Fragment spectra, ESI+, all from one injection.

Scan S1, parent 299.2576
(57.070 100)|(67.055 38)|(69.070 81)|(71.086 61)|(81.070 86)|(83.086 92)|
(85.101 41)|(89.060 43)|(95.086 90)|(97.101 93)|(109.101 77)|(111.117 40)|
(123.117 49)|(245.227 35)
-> Ion C18H35O3+, likely [M+H]+ of C18H34O3; structure open. Likely class: Fatty Acyls. Confidence 0.82. tR 5.4 min.
Chance of each structure for C18H34O3 [M+H]+: 9-Oxooctadecanoic acid, CCCCCCCCCC(=O)CCCCCCCC(=O)O (0.46); 10-Oxooctadecanoic acid, CCCCCCCCC(=O)CCCCCCCCC(=O)O (0.05); FA 18:1+1O, CCCCCCCCC1OC1CCCCCCCC(=O)O (0.04); not listed (0.45)

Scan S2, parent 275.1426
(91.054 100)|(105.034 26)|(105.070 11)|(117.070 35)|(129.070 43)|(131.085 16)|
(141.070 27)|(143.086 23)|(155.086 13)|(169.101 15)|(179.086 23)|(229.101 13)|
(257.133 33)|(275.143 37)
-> Fragments: 129.070 C10H9+, 117.070 C9H9+, 91.054 C7H7+. Ion C20H19O+, likely [M+H]+ of C20H18O; structure open. Confidence 0.75. tR 5.4 min.

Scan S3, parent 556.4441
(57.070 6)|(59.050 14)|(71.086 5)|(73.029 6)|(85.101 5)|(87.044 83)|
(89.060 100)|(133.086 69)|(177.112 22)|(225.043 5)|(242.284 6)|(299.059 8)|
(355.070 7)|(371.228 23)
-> Peaks explained: 371.228 C16H35O9+, 177.112 C8H17O4+, 133.086 C6H13O3+, 89.060 C4H9O2+, 87.044 C4H7O2+, 59.050 C3H7O+. [M+NH4]+ of C28H58O9; probably Octaethylene glycol monododecyl ether, CCCCCCCCCCCCOCCOCCOCCOCCOCCOCCOCCOCCO or a near isomer. Likely class: Organooxygen compounds. Confidence 0.70. tR 5.4 min.
Chance of each structure for C28H58O9 [M+NH4]+: Octaethylene glycol monododecyl ether, CCCCCCCCCCCCOCCOCCOCCOCCOCCOCCOCCOCCO (0.70); not listed (0.30)

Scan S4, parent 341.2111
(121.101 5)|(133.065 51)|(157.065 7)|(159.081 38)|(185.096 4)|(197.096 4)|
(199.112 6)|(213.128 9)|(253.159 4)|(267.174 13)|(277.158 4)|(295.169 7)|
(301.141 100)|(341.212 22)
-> Tentative composition C22H29O3+. Confidence 0.86. tR 5.4 min.
Chance of each structure: CCOC(=O)C=C1CCC2C3CCc4cc(O)ccc4C3CCC12C as [M+H]+ (0.10); CC12CCC3c4ccc(O)cc4CCC3C1CCC21CCCC(=O)O1 as [M+H]+ (0.07); CCOC(=O)CC1(O)CCC2C3CCc4cc(O)ccc4C3CCC21C as [M+H-H2O]+ (0.07); CCOC(=O)CC1CC2C3CCc4cc(O)ccc4C3CCC2(C)C1O as [M+H-H2O]+ (0.03); not listed (0.73)

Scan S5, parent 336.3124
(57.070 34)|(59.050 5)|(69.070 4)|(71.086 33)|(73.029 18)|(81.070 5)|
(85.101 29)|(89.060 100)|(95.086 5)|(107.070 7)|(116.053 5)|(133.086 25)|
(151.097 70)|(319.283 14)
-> Peaks explained: 151.097 C6H15O4+, 107.070 C4H11O3+, 85.101 C6H13+, 73.029 C3H5O2+, 71.086 C5H11+, 57.070 C4H9+. [M+NH4]+ of C18H38O4; probably Triethylene Glycol Monododecyl Ether, CCCCCCCCCCCCOCCOCCOCCO or a near isomer. Likely class: Organooxygen compounds. Confidence 0.78. tR 5.5 min.
Chance of each structure for C18H38O4 [M+NH4]+: Triethylene Glycol Monododecyl Ether, CCCCCCCCCCCCOCCOCCOCCO (0.78); 2-[2-[2-(10-methylundecoxy)ethoxy]ethoxy]ethanol, CC(C)CCCCCCCCCOCCOCCOCCO (0.03); not listed (0.19)

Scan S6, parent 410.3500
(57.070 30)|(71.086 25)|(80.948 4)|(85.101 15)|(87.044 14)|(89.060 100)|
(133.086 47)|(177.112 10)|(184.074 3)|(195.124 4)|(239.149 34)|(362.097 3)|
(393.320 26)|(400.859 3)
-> [M+NH4]+ of C21H44O6; a weak lead is 2-[2-[2-[2-(2-undecoxyethoxy)ethoxy]ethoxy]ethoxy]ethanol, CCCCCCCCCCCOCCOCCOCCOCCOCCO or something close to it. Likely class: Organooxygen compounds. Confidence 0.57. tR 5.4 min.
Chance of each structure for C21H44O6 [M+NH4]+: 2-[2-[2-[2-(2-undecoxyethoxy)ethoxy]ethoxy]ethoxy]ethanol, CCCCCCCCCCCOCCOCCOCCOCCOCCO (0.57); CC(C)CCCCCCCCOCCOCCOCCOCCOCCO (0.06); CCCCCCCC(C)CCOCCOCCOCCOCCOCCO (0.05); CCC(C)CCCCCCCOCCOCCOCCOCCOCCO (0.05); not listed (0.27)

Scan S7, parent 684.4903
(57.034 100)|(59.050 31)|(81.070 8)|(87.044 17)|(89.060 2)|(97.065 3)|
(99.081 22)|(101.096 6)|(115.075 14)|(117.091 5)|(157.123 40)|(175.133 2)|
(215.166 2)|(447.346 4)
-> Peaks explained: 157.123 C9H17O2+, 99.081 C6H11O+, 59.050 C3H7O+, 57.034 C3H5O+. Tentative composition C34H70NO12+. Confidence 0.79. tR 5.5 min.

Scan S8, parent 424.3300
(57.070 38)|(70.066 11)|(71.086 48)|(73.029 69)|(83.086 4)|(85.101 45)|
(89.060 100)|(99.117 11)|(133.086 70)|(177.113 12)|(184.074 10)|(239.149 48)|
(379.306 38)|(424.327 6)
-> Small ions: 133.086 C6H13O3+, 89.060 C4H9O2+, 85.101 C6H13+, 73.029 C3H5O2+, 71.086 C5H11+. Commonly read as 133.086 (polyethylene glycol unit), 89.060 (polyethylene glycol unit), though other structures fit. tR 5.4 min.

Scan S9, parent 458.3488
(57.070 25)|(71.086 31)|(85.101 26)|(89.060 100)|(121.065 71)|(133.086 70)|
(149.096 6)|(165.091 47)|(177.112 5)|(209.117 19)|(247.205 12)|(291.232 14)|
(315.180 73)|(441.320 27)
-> Peaks explained: 315.180 C16H27O6+, 165.091 C10H13O2+, 121.065 C8H9O+, 71.086 C5H11+. [M+NH4]+ of C25H44O6; a weak lead is CCCCCCCCCc1ccc(OCCOCCOCCOCCOCCO)cc1 or something close to it. Likely class: Benzene and substituted derivatives. Confidence 0.51. tR 5.4 min.
Chance of each structure for C25H44O6 [M+NH4]+: CCCCCCC(C)(C)c1ccc(OCCOCCOCCOCCOCCO)cc1 (0.28); CCCCCCCCCc1ccc(OCCOCCOCCOCCOCCO)cc1 (0.14); not listed (0.58)

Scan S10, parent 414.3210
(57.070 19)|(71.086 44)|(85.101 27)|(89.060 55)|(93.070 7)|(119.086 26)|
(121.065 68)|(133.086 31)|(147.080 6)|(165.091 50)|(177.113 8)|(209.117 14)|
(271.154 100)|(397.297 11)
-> [M+NH4]+ of C23H40O5; a weak lead is nonoxynol 4, CCCCCCCCCc1ccc(OCCOCCOCCOCCO)cc1 or something close to it. Confidence 0.51. tR 5.4 min.
Chance of each structure for C23H40O5 [M+NH4]+: CCCCCCC(C)(C)c1ccc(OCCOCCOCCOCCO)cc1 (0.30); nonoxynol 4, CCCCCCCCCc1ccc(OCCOCCOCCOCCO)cc1 (0.19); not listed (0.51)

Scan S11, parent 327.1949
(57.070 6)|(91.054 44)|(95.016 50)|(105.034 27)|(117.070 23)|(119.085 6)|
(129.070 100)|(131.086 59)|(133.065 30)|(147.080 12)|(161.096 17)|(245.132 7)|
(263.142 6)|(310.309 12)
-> Tentative composition C21H27O3+. A better scan would help confirm this. Confidence 0.76. tR 5.4 min.
Chance of each structure for C21H26O3 [M+H]+: Moxestrol, C#CC1(O)CCC2C3CCc4cc(O)ccc4C3C(OC)CC21C (0.27); not listed (0.73)

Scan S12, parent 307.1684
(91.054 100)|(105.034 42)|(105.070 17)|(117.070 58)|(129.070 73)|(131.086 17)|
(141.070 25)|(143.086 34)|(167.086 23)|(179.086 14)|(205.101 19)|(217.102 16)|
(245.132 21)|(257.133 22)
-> Ion C21H23O2+, likely [M+H]+ of C21H22O2; structure open. Confidence 0.75. tR 5.4 min.

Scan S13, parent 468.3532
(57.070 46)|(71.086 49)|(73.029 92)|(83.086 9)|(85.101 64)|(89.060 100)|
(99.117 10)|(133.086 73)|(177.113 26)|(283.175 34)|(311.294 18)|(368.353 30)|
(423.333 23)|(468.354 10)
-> Fragment formulas: 133.086 C6H13O3+, 89.060 C4H9O2+, 85.101 C6H13+, 73.029 C3H5O2+. Ion C23H50NO8+, likely [M+NH4]+ of C23H46O8; structure open. Confidence 0.82. tR 5.4 min.
Chance of each structure for C23H46O8 [M+NH4]+: CCCCCCCCCCOCCOCCOCCOCCOCCOCCOC=O (in silico) (0.19); not listed (0.81)

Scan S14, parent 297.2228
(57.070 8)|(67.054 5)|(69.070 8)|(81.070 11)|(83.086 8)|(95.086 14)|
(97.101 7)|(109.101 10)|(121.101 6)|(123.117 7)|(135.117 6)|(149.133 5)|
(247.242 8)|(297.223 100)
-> Small ions: 109.101 C8H13+, 95.086 C7H11+, 81.070 C6H9+, 69.070 C5H9+, 57.070 C4H9+. tR 5.5 min.

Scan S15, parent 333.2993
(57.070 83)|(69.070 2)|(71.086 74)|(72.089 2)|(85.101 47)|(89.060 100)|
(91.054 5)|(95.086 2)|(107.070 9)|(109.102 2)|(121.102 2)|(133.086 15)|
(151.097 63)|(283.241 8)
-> [M+H]+ of C19H40O4; a weak lead is 2-[2-(2-tridecoxyethoxy)ethoxy]ethanol, CCCCCCCCCCCCCOCCOCCOCCO or something close to it. Likely class: Organooxygen compounds. Confidence 0.64. tR 5.5 min.
Chance of each structure for C19H40O4 [M+H]+: 2-[2-(2-tridecoxyethoxy)ethoxy]ethanol, CCCCCCCCCCCCCOCCOCCOCCO (0.64); 2-[2-[2-(11-methyldodecoxy)ethoxy]ethoxy]ethanol, CC(C)CCCCCCCCCCOCCOCCOCCO (0.04); not listed (0.32)

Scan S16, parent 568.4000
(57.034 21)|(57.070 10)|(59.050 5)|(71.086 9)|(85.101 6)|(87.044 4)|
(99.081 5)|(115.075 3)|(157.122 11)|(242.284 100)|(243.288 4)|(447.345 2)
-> Ranked ion formulas (unconfirmed): C35H54NO5+ (score 0.88, explains 91%). Assuming C35H54NO5+: peaks explained: 242.284 C16H36N+, 157.122 C9H17O2+, 57.034 C3H5O+. tR 5.4 min.

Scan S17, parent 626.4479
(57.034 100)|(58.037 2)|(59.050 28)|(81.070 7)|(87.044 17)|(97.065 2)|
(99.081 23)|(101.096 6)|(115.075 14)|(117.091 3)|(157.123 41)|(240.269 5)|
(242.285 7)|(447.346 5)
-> Ion C31H64NO11+, likely [M+NH4]+ of C31H60O11; structure open. Confidence 0.87. tR 5.4 min.

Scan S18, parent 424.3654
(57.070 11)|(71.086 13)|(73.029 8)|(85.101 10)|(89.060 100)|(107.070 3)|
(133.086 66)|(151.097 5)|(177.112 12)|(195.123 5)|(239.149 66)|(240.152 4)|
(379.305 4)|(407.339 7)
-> [M+NH4]+ of C22H46O6; probably Laureth-5, CCCCCCCCCCCCOCCOCCOCCOCCOCCO or a near isomer. Likely class: Organooxygen compounds. Confidence 0.77. tR 5.5 min.
Chance of each structure for C22H46O6 [M+NH4]+: Laureth-5, CCCCCCCCCCCCOCCOCCOCCOCCOCCO (0.48); CCCCCCCCCCC(C)OCCOCCOCCOCCOCCO (0.17); CCCCCCCCCC(CC)OCCOCCOCCOCCOCCO (0.09); CCCCCCCC(CCCC)OCCOCCOCCOCCOCCO (0.04); not listed (0.22)

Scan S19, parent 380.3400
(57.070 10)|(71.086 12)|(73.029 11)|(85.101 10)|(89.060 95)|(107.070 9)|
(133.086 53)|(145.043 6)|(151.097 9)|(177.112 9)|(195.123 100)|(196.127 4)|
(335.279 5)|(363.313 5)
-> Small ions: 133.086 C6H13O3+, 89.060 C4H9O2+, 85.101 C6H13+, 73.029 C3H5O2+, 71.086 C5H11+. Commonly read as 133.086 (polyethylene glycol unit), 89.060 (polyethylene glycol unit), though other structures fit. tR 5.5 min.

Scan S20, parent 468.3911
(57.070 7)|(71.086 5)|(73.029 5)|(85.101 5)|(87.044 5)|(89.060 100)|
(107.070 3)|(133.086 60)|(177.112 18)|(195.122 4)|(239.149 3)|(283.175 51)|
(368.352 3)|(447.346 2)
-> Assigned ions: 283.175 C12H27O7+, 87.044 C4H7O2+, 85.101 C6H13+, 73.029 C3H5O2+, 71.086 C5H11+, 57.070 C4H9+. Ion C24H54NO7+, likely [M+NH4]+ of C24H50O7; structure open. Likely class: Organooxygen compounds. Confidence 0.84. tR 5.5 min.
Chance of each structure for C24H50O7 [M+NH4]+: Hexaethylene glycol monododecyl ether, CCCCCCCCCCCCOCCOCCOCCOCCOCCOCCO (0.38); CCCCCCCCCCC(C)OCCOCCOCCOCCOCCOCCO (in silico) (0.05); not listed (0.57)

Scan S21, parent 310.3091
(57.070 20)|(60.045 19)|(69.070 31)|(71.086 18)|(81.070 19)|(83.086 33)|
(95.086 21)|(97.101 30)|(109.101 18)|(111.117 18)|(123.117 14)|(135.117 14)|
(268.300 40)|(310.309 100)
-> Tentative composition C20H40NO+. A better scan would help confirm this. Confidence 0.77. tR 5.5 min.

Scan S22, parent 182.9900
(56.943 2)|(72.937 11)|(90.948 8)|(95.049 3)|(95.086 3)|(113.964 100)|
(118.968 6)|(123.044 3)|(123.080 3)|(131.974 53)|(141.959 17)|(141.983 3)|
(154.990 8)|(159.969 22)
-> Reads as inorganic or metal-containing ion. Confidence 0.80. tR 5.5 min.

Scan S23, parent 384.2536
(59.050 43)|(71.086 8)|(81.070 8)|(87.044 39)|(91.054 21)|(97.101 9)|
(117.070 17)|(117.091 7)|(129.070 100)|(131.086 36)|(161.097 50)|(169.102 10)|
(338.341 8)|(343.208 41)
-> Ion C24H34NO3+, likely [M+NH4]+ of C24H30O3; structure open. Confidence 0.85. tR 5.4 min.

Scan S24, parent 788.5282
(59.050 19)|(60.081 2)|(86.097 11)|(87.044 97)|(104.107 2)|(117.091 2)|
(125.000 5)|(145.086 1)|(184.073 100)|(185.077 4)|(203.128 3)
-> Small ions: 87.044 C4H7O2+, 86.097 C5H12N+, 59.050 C3H7O+. tR 5.5 min.

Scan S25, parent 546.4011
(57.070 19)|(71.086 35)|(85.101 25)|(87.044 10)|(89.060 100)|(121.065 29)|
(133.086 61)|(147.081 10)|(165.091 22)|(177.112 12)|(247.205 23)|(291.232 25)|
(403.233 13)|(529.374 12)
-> [M+NH4]+ of C29H52O8; a weak lead is CCCCCCCCCc1ccc(OCCOCCOCCOCCOCCOCCOCCO)cc1 or something close to it. Likely class: Benzene and substituted derivatives. Confidence 0.52. tR 5.4 min.
Chance of each structure for C29H52O8 [M+NH4]+: CCCCCCCCCc1ccc(OCCOCCOCCOCCOCCOCCOCCO)cc1 (0.22); CCCCCCC(C)(C)c1ccc(OCCOCCOCCOCCOCCOCCOCCO)cc1 (0.18); not listed (0.60)

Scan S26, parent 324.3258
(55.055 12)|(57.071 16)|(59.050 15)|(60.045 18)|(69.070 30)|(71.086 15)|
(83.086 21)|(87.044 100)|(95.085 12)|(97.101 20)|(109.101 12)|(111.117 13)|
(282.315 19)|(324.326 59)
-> Tentative composition C21H42NO+. Another ion of the same compound would help confirm this. Confidence 0.67. tR 5.5 min.

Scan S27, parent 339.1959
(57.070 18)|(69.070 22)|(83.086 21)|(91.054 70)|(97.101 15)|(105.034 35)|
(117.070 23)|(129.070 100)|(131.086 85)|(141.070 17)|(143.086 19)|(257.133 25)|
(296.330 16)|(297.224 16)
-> Fragment formulas: 257.133 C20H17+, 131.086 C10H11+, 129.070 C10H9+, 117.070 C9H9+, 105.034 C7H5O+, 91.054 C7H7+. Ion C22H27O3+, likely [M+H]+ of C22H26O3; structure open. Confidence 0.72. tR 5.4 min.

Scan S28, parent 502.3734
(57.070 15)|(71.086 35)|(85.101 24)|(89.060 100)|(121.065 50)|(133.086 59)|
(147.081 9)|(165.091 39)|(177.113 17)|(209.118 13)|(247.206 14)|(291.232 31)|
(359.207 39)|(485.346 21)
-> [M+NH4]+ of C27H48O7; a weak lead is CCCCCCCCCc1ccc(OCCOCCOCCOCCOCCOCCO)cc1 or something close to it. Likely class: Benzene and substituted derivatives. Confidence 0.51. tR 5.4 min.
Chance of each structure for C27H48O7 [M+NH4]+: CCCCCCC(C)(C)c1ccc(OCCOCCOCCOCCOCCOCCO)cc1 (0.21); CCCCCCCCCc1ccc(OCCOCCOCCOCCOCCOCCO)cc1 (0.14); not listed (0.65)

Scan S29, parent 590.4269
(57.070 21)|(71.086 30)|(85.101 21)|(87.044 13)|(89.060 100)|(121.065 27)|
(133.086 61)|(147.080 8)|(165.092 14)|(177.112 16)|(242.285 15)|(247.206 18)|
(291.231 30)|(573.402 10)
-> Main product ions: 121.065 C8H9O+, 71.086 C5H11+, 57.070 C4H9+. [M+NH4]+ of C31H56O9; a weak lead is CCCCCCCCCc1ccc(OCCOCCOCCOCCOCCOCCOCCOCCO)cc1 or something close to it. Likely class: Phenol ethers. Confidence 0.53. tR 5.4 min.
Chance of each structure for C31H56O9 [M+NH4]+: CCCCCCCCCc1ccc(OCCOCCOCCOCCOCCOCCOCCOCCO)cc1 (0.42); CCCCCCC(C)(C)c1ccc(OCCOCCOCCOCCOCCOCCOCCOCCO)cc1 (0.07); CCC(C)CCC(CC)c1ccc(OCCOCCOCCOCCOCCOCCOCCOCCO)cc1 (0.03); not listed (0.48)

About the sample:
Organism: Homo sapiens
MS platform: Q Exactive
Run type: standard
Method: C18 positive ESI, Q Exactive
Material: standard mix of compounds
Data set: Amerindians UrbanizationGradient
Accession: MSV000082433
